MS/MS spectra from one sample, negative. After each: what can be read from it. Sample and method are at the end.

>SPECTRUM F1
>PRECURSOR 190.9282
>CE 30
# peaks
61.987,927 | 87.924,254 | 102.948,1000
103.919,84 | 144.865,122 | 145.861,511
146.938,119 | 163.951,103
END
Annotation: Likely inorganic or metal-containing ion. Estimated probability 0.80. It comes off at 469 s.

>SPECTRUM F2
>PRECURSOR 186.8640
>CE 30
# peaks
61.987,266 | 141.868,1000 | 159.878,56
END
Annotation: Likely inorganic or metal-containing ion. Estimated probability 0.80. It comes off at 469 s.

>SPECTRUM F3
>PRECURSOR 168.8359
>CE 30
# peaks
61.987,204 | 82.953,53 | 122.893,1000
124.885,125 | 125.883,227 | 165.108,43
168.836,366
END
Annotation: Likely inorganic or metal-containing ion. Estimated probability 0.80. The spectrum may be mixed. It comes off at 469 s.

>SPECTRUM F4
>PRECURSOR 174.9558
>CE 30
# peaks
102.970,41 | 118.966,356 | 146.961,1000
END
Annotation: Likely inorganic or metal-containing ion. Estimated probability 0.80. It comes off at 470 s.

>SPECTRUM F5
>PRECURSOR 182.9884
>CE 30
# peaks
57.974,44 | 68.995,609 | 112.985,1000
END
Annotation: Composition C3HF6O2-; not identified further. A better scan would help confirm this. Estimated probability 0.98. It comes off at 470 s.
Fragment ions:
- 68.995: CF3-
- 112.985: C2F3O2-

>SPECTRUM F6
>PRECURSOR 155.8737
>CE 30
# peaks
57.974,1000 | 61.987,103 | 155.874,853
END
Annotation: Likely inorganic or metal-containing ion. Estimated probability 0.80. It comes off at 470 s.

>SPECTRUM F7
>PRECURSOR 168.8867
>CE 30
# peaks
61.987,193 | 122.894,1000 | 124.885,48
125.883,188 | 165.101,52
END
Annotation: Likely inorganic or metal-containing ion. Estimated probability 0.80. The spectrum may be mixed. It comes off at 470 s.

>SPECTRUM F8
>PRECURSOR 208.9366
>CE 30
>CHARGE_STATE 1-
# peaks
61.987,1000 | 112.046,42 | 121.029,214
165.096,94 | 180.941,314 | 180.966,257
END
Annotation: Likely inorganic or metal-containing ion. Estimated probability 0.80. It comes off at 470 s.

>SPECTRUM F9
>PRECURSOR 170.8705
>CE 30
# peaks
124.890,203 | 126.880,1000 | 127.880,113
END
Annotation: Likely inorganic or metal-containing ion. Estimated probability 0.80. The spectrum may be mixed. It comes off at 471 s.

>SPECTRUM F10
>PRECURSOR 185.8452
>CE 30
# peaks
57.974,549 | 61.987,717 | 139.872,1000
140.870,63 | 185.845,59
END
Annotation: Likely inorganic or metal-containing ion. Estimated probability 0.80. The spectrum may be mixed. It comes off at 471 s.

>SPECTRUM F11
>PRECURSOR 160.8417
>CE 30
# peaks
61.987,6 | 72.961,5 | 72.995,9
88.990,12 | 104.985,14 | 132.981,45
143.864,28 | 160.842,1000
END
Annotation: Likely inorganic or metal-containing ion. Estimated probability 0.80. It comes off at 471 s.

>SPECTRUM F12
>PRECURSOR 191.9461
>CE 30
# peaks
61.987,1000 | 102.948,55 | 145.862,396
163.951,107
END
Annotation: Likely inorganic or metal-containing ion. Estimated probability 0.80. It comes off at 471 s.

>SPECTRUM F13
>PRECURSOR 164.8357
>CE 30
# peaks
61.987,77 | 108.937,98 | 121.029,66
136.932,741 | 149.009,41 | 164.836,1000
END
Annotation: Likely inorganic or metal-containing ion. Estimated probability 0.80. It comes off at 471 s.

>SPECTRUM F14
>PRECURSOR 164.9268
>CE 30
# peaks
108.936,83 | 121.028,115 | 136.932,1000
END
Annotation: Likely inorganic or metal-containing ion. Estimated probability 0.80. The spectrum may be mixed. It comes off at 472 s.

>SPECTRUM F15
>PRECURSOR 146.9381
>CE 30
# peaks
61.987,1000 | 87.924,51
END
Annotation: Likely inorganic or metal-containing ion. A better scan would help confirm this. Estimated probability 0.76. The spectrum may be mixed. It comes off at 472 s.

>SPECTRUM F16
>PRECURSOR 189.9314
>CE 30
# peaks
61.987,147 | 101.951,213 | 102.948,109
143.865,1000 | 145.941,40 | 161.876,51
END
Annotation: Likely inorganic or metal-containing ion. Estimated probability 0.80. The spectrum may be mixed. It comes off at 472 s.

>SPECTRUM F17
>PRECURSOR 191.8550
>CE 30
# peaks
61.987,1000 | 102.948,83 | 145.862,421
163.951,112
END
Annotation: Likely inorganic or metal-containing ion. Estimated probability 0.80. The spectrum may be mixed. It comes off at 472 s.

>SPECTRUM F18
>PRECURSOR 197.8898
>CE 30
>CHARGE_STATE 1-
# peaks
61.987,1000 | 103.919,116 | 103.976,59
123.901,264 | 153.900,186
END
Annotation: Likely inorganic or metal-containing ion. Estimated probability 0.80. It comes off at 472 s.

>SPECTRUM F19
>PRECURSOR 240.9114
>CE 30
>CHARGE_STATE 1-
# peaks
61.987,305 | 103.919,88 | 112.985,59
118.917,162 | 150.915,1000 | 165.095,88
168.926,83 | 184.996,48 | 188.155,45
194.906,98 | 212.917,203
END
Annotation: Likely inorganic or metal-containing ion. Estimated probability 0.80. It comes off at 472 s.

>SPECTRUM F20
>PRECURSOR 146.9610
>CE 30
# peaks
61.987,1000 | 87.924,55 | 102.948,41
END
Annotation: Likely inorganic or metal-containing ion. Estimated probability 0.80. The spectrum may be mixed. It comes off at 473 s.

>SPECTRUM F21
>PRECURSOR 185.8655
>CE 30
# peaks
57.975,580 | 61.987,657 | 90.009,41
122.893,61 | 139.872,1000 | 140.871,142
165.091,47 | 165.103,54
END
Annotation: Likely inorganic or metal-containing ion. Estimated probability 0.80. The spectrum may be mixed. It comes off at 473 s.

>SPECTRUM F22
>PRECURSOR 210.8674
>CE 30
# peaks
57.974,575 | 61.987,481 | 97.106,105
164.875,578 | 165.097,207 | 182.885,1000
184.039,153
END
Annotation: Likely inorganic or metal-containing ion. Estimated probability 0.80. It comes off at 473 s.

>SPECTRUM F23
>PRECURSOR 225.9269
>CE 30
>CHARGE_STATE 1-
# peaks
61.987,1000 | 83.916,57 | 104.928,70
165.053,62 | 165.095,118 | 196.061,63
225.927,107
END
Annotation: Likely inorganic or metal-containing ion. Estimated probability 0.65. It comes off at 473 s.

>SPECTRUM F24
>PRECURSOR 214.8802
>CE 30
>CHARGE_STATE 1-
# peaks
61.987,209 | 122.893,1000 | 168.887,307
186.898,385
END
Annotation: Likely inorganic or metal-containing ion. Estimated probability 0.80. It comes off at 474 s.

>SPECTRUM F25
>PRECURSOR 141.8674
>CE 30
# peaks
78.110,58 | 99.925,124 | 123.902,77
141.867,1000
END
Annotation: Likely inorganic or metal-containing ion. Estimated probability 0.80. It comes off at 474 s.

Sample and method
Sample origin: Homo sapiens
Mass spectrometer: Thermo Q Exactive Orbitrap
Time: 24 h
Material: cultured cells
Method: negative mode, reversed phase
Treatment: normoxia (control)
Strain: T24 bladder cancer cell line
Sample: sample source: T24 cells
Data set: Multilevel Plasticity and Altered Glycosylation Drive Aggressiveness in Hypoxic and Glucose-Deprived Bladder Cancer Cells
